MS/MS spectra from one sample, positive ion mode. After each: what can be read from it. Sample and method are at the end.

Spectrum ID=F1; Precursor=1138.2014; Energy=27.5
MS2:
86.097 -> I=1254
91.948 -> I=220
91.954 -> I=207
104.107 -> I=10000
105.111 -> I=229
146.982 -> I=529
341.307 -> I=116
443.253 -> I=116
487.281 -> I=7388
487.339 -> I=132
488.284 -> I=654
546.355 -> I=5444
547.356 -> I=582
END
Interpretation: Fragments with one fitting formula: 104.107 C5H14NO+, 86.097 C5H12N+. RT = 4.0 min

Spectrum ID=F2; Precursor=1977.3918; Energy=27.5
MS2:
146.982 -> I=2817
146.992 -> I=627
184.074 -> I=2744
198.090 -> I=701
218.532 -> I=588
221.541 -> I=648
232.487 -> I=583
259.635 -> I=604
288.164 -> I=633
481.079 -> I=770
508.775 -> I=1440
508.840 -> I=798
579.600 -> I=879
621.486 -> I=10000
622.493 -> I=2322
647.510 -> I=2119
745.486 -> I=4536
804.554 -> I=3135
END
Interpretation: Reads as multiply charged ion. Another ion of the same compound would help confirm this. (p = 0.90) The spectrum may be mixed. RT = 9.0 min

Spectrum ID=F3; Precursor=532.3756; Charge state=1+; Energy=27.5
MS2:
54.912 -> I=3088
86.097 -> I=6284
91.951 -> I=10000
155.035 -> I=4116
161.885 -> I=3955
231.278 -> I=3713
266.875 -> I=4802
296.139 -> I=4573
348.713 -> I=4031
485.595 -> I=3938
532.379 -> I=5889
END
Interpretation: Ion formula probably C26H56NNaO6P+. A better scan would help confirm this. Much of the strong signal is not assigned to this ion. RT = 4.1 min

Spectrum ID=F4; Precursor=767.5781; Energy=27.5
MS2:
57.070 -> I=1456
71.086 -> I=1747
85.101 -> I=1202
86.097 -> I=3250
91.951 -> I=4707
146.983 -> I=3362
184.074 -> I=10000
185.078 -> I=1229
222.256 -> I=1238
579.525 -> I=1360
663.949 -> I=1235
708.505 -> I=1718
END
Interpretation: Composition C44H81NO7P+; not identified further. The selected precursor is its M+1 isotope peak. (p = 0.92). RT = 10.6 min

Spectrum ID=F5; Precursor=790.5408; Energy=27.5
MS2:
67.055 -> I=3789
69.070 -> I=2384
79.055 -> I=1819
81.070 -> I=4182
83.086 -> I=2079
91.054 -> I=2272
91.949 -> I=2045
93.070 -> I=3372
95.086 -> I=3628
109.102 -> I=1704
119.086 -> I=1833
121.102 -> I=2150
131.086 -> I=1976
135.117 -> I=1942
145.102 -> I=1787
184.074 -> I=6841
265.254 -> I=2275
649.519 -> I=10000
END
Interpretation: Composition C45H77NO8P+; not identified further. Likely class: Glycerophospholipids. (p = 1.00). RT = 8.9 min.
Peak assignments: m/z 67.055 C5H7+; m/z 69.070 C5H9+; m/z 79.055 C6H7+; m/z 81.070 C6H9+; m/z 83.086 C6H11+; m/z 91.054 C7H7+; m/z 93.070 C7H9+; m/z 95.086 C7H11+; m/z 109.102 C8H13+; m/z 119.086 C9H11+; m/z 121.102 C9H13+; m/z 131.086 C10H11+; m/z 135.117 C10H15+; m/z 145.102 C11H13+; m/z 184.074 C5H15NO4P+; m/z 265.254 C18H33O+

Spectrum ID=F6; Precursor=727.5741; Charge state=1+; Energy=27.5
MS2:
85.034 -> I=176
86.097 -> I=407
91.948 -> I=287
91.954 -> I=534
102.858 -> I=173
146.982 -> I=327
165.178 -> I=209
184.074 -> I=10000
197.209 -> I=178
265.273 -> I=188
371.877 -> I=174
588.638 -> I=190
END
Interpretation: Likely formula C41H79N2O6P ([M+H]+, ion C41H80N2O6P+). A better scan would help confirm this. (p = 0.82). RT = 7.5 min.
Peak assignments: m/z 86.097 C5H12N+; m/z 184.074 C5H15NO4P+

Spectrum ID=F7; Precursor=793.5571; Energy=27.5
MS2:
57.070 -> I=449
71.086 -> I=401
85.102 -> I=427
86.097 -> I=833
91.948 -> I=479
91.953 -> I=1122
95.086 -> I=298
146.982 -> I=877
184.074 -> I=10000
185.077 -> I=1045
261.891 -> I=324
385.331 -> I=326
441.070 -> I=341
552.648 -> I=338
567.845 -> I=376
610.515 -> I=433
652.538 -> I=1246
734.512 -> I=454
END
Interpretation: Fragments with one fitting formula: 86.097 C5H12N+. The spectrum may be mixed. RT = 10.1 min

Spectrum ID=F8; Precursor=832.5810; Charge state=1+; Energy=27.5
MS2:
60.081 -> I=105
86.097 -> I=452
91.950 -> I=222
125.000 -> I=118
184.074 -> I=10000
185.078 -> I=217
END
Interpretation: Ion formula probably C46H84NNaO8P+. Likely class: Glycerophospholipids. Another ion of the same compound would help confirm this. (p = 0.87). RT = 8.0 min.
Peak assignments: m/z 86.097 C5H12N+

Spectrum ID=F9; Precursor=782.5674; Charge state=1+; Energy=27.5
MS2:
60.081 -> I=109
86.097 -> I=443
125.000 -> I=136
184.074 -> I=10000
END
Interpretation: Likely formula C44H80NO8P ([M+H]+, ion C44H81NO8P+). A better scan would help confirm this. (p = 0.87). RT = 8.5 min.
Peak assignments: m/z 86.097 C5H12N+; m/z 184.074 C5H15NO4P+

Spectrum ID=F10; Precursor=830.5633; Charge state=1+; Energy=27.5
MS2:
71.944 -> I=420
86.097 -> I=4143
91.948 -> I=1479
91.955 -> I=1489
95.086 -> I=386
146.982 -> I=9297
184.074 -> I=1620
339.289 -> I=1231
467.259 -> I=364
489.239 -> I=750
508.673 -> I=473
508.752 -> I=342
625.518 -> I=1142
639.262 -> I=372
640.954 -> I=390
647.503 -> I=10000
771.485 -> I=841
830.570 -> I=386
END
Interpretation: Likely formula C46H82NO8P ([M+Na]+, ion C46H82NNaO8P+). Likely class: Glycerophospholipids. (p = 0.74). RT = 9.2 min.
Peak assignments: m/z 86.097 C5H12N+; m/z 146.982 C2H5NaO4P+; m/z 489.239 C25H39NaO6P+; m/z 830.570 C46H82NNaO8P+ precursor

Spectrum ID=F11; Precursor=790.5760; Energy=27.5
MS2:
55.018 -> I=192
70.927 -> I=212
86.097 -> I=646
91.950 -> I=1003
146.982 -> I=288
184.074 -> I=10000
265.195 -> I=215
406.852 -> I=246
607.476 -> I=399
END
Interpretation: Tentatively the lipid PC O-38:7 (C46H80NO7P, [M+H]+). (p = 0.59). RT = 8.4 min.
Peak assignments: m/z 86.097 C5H12N+; m/z 184.074 C5H15NO4P+

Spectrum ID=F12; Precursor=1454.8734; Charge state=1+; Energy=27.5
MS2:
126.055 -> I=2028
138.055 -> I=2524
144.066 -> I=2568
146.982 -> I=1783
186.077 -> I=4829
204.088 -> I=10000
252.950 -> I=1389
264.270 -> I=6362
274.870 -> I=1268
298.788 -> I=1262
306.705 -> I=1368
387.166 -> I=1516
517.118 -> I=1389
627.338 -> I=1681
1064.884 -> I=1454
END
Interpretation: Likely formula C71H127N3O27 ([M+H]+, ion C71H128N3O27+). (p = 0.77). RT = 10.5 min.
Peak assignments: m/z 126.055 C6H8NO2+; m/z 138.055 C7H8NO2+; m/z 144.066 C6H10NO3+; m/z 186.077 C8H12NO4+; m/z 204.088 C8H14NO5+; m/z 264.270 C18H34N+; m/z 387.166 C18H27O9+

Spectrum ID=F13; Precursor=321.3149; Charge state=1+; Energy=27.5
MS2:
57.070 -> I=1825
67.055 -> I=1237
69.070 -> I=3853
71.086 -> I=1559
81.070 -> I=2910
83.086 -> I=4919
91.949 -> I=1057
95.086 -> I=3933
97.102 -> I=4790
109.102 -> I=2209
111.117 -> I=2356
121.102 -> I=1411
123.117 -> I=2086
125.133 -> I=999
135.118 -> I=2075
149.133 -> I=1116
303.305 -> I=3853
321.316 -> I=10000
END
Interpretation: Composition C22H41O+; not identified further. A better scan would help confirm this. (p = 0.98). RT = 5.8 min.
Peak assignments: m/z 57.070 C4H9+; m/z 67.055 C5H7+; m/z 69.070 C5H9+; m/z 71.086 C5H11+; m/z 81.070 C6H9+; m/z 83.086 C6H11+; m/z 95.086 C7H11+; m/z 97.102 C7H13+; m/z 109.102 C8H13+; m/z 111.117 C8H15+; m/z 121.102 C9H13+; m/z 123.117 C9H15+; m/z 125.133 C9H17+; m/z 135.118 C10H15+; m/z 149.133 C11H17+; m/z 303.305 C22H39+ loss of H2O; m/z 321.316 C22H41O+ precursor

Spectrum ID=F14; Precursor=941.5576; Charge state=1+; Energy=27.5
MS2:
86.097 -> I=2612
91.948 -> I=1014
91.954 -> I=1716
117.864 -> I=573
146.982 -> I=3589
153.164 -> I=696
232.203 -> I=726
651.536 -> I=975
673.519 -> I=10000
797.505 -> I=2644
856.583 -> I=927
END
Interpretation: Fragments with one fitting formula: 153.164 C11H21+, 86.097 C5H12N+. RT = 10.4 min

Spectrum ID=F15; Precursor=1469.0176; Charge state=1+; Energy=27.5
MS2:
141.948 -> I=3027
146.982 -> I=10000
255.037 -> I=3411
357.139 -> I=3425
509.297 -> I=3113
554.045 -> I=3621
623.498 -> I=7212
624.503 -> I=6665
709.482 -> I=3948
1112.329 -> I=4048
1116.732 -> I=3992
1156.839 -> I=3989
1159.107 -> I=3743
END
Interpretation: Ion formula probably C81H148NO17P2+. Much of the strong signal is not assigned to this ion. RT = 10.1 min

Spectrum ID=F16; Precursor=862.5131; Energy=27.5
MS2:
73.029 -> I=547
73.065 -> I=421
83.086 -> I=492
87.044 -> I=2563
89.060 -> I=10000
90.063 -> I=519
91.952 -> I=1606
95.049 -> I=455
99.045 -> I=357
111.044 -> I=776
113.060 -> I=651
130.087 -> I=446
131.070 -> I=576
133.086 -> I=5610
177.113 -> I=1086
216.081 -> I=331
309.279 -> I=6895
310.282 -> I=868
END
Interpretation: Fragments with one fitting formula: 89.060 C4H9O2+, 87.044 C4H7O2+, 73.029 C3H5O2+. The spectrum may be mixed. RT = 3.5 min

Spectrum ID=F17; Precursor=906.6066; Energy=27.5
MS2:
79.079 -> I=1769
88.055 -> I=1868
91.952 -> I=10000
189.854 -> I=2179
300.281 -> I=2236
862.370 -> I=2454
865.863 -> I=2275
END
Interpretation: Ion formula probably C47H89NO13P+. Another ion of the same compound would help confirm this. Much of the strong signal is not assigned to this ion. RT = 10.6 min

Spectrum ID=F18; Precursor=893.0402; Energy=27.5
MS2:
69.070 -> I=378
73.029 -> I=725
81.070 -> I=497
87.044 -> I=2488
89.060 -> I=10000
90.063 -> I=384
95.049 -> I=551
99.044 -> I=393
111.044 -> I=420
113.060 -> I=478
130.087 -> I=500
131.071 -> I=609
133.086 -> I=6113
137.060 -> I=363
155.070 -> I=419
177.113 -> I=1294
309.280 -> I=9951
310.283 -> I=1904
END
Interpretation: Fragments with one fitting formula: 89.060 C4H9O2+, 87.044 C4H7O2+, 73.029 C3H5O2+. The spectrum may be mixed. RT = 3.5 min

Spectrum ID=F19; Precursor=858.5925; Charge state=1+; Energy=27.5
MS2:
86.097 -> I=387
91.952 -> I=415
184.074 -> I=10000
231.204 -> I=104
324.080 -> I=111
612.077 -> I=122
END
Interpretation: Likely formula C50H84NO8P ([M+H]+, ion C50H85NO8P+). A better scan would help confirm this. (p = 0.79). RT = 8.5 min.
Peak assignments: m/z 184.074 C5H15NO4P+

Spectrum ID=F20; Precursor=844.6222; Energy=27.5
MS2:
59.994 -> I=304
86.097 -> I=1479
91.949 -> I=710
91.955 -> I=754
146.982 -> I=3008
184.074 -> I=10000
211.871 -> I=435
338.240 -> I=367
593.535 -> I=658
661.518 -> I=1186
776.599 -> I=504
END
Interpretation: Tentatively the lipid PC O-42:8 (C50H86NO7P, [M+H]+). A better scan would help confirm this. (p = 0.69) The spectrum may be mixed. RT = 10.0 min.
Peak assignments: m/z 86.097 C5H12N+; m/z 184.074 C5H15NO4P+; m/z 593.535 C41H69O2+; m/z 776.599 C46H83NO6P+ loss of C4H4O

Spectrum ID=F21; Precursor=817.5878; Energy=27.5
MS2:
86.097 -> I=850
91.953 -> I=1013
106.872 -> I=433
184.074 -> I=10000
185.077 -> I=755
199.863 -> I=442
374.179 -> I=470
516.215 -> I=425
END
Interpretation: Likely the lipid PC O-40:8 (C48H82NO7P, [M+H]+). The selected precursor is its M+1 isotope peak. (p = 0.81). RT = 9.5 min

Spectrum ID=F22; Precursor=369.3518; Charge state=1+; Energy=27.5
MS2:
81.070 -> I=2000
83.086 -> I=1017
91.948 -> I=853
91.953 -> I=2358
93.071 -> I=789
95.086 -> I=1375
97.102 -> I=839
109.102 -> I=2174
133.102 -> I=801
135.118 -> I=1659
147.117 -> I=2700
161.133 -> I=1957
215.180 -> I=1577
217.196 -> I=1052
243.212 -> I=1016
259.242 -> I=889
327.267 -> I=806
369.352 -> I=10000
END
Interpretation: Likely Cholesterol, CC(C)CCCC(C)C1CCC2C3CC=C4CC(O)CCC4(C)C3CCC12C or a close isomer (C27H46O, [M+H-H2O]+). (p = 0.76). RT = 5.1 min.
Possible structures (probability): Cholesterol, CC(C)CCCC(C)C1CCC2C3CC=C4CC(O)CCC4(C)C3CCC12C as [M+H-H2O]+: 0.24; CC(C)CCCC(C)C1CC2C3CC=C4CC(O)CCC4(C)C3CCC2(C)C1 as [M+H-H2O]+: 0.09; CCCCCCC(C)C1CCC2C3CC=C4CC(O)CCC4(C)C3CCC12C as [M+H-H2O]+: 0.07; 5beta-Cholestane-3alpha,12alpha-diol, CC(C)CCCC(C)C1CCC2C3CCC4CC(O)CCC4(C)C3CC(O)C12C as [M+H-2H2O]+: 0.06; CC(CCC(C)(C)C)C1CCC2C3CC=C4CC(O)CCC4(C)C3CCC12C as [M+H-H2O]+: 0.05; not listed: 0.49
Peak assignments: m/z 81.070 C6H9+; m/z 83.086 C6H11+; m/z 93.071 C7H9+; m/z 95.086 C7H11+; m/z 97.102 C7H13+; m/z 109.102 C8H13+; m/z 133.102 C10H13+; m/z 135.118 C10H15+; m/z 147.117 C11H15+; m/z 161.133 C12H17+; m/z 215.180 C16H23+; m/z 217.196 C16H25+; m/z 243.212 C18H27+; m/z 259.242 C19H31+; m/z 369.352 C27H45+ precursor

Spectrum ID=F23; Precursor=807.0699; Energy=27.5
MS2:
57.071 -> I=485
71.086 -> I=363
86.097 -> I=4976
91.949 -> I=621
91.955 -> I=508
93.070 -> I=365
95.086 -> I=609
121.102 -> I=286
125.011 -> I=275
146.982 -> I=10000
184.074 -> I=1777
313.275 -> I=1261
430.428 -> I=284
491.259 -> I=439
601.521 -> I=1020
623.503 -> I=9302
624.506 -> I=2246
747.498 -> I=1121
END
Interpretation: Fragments with one fitting formula: 95.086 C7H11+, 86.097 C5H12N+. RT = 10.3 min

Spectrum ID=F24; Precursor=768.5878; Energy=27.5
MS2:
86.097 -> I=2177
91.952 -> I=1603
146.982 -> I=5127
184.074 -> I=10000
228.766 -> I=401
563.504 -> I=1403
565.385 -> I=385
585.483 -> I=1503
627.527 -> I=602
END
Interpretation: Ion formula probably C44H83NO7P+. A better scan would help confirm this. (p = 0.87) The spectrum may be mixed. RT = 9.5 min.
Peak assignments: m/z 86.097 C5H12N+; m/z 184.074 C5H15NO4P+; m/z 563.504 C36H67O4+

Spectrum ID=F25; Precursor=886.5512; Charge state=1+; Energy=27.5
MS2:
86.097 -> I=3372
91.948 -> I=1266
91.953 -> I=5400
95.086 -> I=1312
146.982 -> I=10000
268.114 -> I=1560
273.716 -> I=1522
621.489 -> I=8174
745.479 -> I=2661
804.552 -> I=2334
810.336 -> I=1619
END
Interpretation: Fragments with one fitting formula: 95.086 C7H11+, 86.097 C5H12N+. RT = 8.1 min

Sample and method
Mass spectrometer: Thermo Q Exactive Orbitrap
Run type: pooled QC
Run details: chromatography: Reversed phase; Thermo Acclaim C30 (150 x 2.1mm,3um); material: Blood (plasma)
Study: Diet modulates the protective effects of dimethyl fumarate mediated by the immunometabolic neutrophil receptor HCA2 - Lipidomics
